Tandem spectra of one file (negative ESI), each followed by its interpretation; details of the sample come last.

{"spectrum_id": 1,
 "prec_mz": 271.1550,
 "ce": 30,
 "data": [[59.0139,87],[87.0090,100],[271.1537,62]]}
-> Best ion formula, uncertain: C14H23O5-. The spectrum may be mixed. Observed at 14.3 min.
Peaks:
- 271.1537 C14H23O5- (precursor)
- 87.0090 C3H3O3-
- 59.0139 C2H3O2-

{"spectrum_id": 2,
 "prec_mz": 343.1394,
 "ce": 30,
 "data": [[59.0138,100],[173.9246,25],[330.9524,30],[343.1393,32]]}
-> Best ion formula, uncertain: C16H23O8-. The spectrum may be mixed. Observed at 14.3 min.
Peaks:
- 343.1393 C16H23O8- (precursor)
- 59.0138 C2H3O2-

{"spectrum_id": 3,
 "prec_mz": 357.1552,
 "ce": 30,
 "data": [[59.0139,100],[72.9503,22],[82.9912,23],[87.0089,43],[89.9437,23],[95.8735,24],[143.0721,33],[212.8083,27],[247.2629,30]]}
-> Best ion formula, uncertain: C17H25O8-. The spectrum may be mixed. Observed at 14.3 min.
Peaks:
- 143.0721 C7H11O3-
- 87.0089 C3H3O3-
- 59.0139 C2H3O2-

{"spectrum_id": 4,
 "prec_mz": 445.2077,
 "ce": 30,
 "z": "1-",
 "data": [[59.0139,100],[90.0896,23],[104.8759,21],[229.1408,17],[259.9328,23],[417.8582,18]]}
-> Best ion formula, uncertain: C21H33O10-. This scan alone may not settle the call. The spectrum may be mixed. Observed at 14.3 min.

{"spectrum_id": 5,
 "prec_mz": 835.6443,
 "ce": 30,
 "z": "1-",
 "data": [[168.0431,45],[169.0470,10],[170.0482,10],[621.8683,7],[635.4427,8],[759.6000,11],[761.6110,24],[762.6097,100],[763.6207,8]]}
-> Best ion formula, uncertain: C45H90N2O9P-. What was isolated is the M+2 isotope of that ion. Observed at 14.3 min.

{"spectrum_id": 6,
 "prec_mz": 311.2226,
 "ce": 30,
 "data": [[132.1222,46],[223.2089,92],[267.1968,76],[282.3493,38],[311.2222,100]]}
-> Best ion formula, uncertain: C18H31O4-. The spectrum may be mixed. Observed at 14.3 min.

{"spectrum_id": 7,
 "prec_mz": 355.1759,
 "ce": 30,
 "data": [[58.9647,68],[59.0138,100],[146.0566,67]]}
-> Best ion formula, uncertain: C18H27O7-. This scan alone may not settle the call. The spectrum may be mixed. Observed at 14.3 min.

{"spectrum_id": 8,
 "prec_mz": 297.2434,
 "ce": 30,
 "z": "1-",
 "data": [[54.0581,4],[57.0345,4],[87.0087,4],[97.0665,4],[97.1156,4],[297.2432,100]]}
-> C18H33O3-; most likely C18H34O3 as [M-H]-. No structure assigned. Observed at 14.3 min.
Peaks:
- 297.2432 C18H33O3- (precursor)
- 97.0665 C6H9O-
- 87.0087 C3H3O3-
- 57.0345 C3H5O-
Structure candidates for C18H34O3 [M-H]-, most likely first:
- methyl 2-tetradecyloxirane-2-carboxylate, CCCCCCCCCCCCCCC1(C(=O)OC)CO1 25%
- 7-Keto-stearic acid, CCCCCCCCCCCC(=O)CCCCCC(=O)O 7%
- something else 68%

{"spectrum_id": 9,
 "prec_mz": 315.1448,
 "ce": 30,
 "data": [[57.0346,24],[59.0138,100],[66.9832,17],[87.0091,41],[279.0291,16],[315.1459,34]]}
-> Best ion formula, uncertain: C15H23O7-. This scan alone may not settle the call. Observed at 14.3 min.
Peaks:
- 315.1459 C15H23O7- (precursor)
- 87.0091 C3H3O3-
- 59.0138 C2H3O2-
- 57.0346 C3H5O-

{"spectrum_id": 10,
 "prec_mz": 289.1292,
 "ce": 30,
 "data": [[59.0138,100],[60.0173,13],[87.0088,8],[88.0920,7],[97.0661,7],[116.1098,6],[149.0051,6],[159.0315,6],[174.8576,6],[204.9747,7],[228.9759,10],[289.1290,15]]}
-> Composition C13H21O7-; not identified further. This scan alone may not settle the call. The spectrum may be mixed. Observed at 14.3 min.
Peaks:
- 289.1290 C13H21O7- (precursor)
- 97.0661 C6H9O-
- 87.0088 C3H3O3-
- 59.0138 C2H3O2-

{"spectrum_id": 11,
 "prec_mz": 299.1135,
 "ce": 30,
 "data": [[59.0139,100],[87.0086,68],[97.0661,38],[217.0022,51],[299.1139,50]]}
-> Best ion formula, uncertain: C14H19O7-. This scan alone may not settle the call. The spectrum may be mixed. Observed at 14.3 min.
Peaks:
- 299.1139 C14H19O7- (precursor)
- 97.0661 C6H9O-
- 87.0086 C3H3O3-
- 59.0139 C2H3O2-

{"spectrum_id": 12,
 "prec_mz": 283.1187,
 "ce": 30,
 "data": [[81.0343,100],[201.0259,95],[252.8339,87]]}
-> Best ion formula, uncertain: C14H19O6-. This scan alone may not settle the call. The spectrum may be mixed. Observed at 14.3 min.

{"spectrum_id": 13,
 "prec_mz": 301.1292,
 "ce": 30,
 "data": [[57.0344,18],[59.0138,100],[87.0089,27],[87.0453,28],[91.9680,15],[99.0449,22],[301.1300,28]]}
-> Best ion formula, uncertain: C14H21O7-. The spectrum may be mixed. Observed at 14.3 min.
Peaks:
- 301.1300 C14H21O7- (precursor)
- 99.0449 C5H7O2-
- 87.0453 C4H7O2-
- 87.0089 C3H3O3-
- 59.0138 C2H3O2-
- 57.0344 C3H5O-

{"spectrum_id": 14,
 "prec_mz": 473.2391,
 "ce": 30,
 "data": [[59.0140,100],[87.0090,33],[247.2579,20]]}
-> Best ion formula, uncertain: C23H37O10-. This scan alone may not settle the call. The spectrum may be mixed. Observed at 14.3 min.
Peaks:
- 87.0090 C3H3O3-
- 59.0140 C2H3O2-

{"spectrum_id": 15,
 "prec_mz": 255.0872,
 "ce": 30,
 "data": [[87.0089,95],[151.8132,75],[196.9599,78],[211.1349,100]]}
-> Best ion formula, uncertain: C12H15O6-. The spectrum may be mixed. Observed at 14.4 min.

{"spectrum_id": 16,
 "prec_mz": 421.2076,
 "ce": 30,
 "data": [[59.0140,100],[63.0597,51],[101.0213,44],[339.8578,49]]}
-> Best ion formula, uncertain: C19H33O10-. Some main peaks are unassigned, so the spectrum may be mixed. Observed at 14.4 min.

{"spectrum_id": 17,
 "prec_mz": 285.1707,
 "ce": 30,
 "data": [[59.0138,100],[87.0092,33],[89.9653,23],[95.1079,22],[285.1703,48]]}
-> Best ion formula, uncertain: C15H25O5-. The spectrum may be mixed. Observed at 14.4 min.
Peaks:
- 285.1703 C15H25O5- (precursor)
- 87.0092 C3H3O3-
- 59.0138 C2H3O2-

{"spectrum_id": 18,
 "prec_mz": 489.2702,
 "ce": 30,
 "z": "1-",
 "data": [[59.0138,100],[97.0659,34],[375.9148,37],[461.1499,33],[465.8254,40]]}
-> Best ion formula, uncertain: C24H41O10-. This scan alone may not settle the call. The spectrum may be mixed. Observed at 14.4 min.
Peaks:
- 97.0659 C6H9O-
- 59.0138 C2H3O2-

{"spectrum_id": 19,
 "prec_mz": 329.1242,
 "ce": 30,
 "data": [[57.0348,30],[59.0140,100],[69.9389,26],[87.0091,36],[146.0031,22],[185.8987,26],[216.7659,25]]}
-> Best ion formula, uncertain: C15H21O8-. The spectrum may be mixed. Observed at 14.4 min.
Peaks:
- 87.0091 C3H3O3-
- 59.0140 C2H3O2-
- 57.0348 C3H5O-

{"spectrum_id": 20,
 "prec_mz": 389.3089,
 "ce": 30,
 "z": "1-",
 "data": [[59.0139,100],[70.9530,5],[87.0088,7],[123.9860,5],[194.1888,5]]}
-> Candidate ion formulas, none certain: C22H45O3S- 0.28. The spectrum may be mixed. Observed at 14.4 min.

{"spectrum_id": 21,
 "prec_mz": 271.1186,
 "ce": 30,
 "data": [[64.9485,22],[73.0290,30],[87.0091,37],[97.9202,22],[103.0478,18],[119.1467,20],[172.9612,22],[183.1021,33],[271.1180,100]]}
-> Composition C13H19O6-; not identified further. This scan alone may not settle the call. Observed at 14.4 min.

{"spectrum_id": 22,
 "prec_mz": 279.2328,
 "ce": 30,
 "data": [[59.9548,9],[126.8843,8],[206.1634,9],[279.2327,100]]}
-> Best ion formula, uncertain: C18H31O2-. This scan alone may not settle the call. Observed at 14.4 min.

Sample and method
Organism: Caenorhabditis elegans
Instrument: Thermo Orbitrap ID-X Tribrid
Medium: NGM plates with OP50, 51 mM NaCl
Genotype: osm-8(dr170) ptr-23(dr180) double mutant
Time: day 1 adult
Material: whole worms (day 1 adults)
Method: negative mode lipidomics, C18
Run details: sample source: C.Elegans tissue
Project: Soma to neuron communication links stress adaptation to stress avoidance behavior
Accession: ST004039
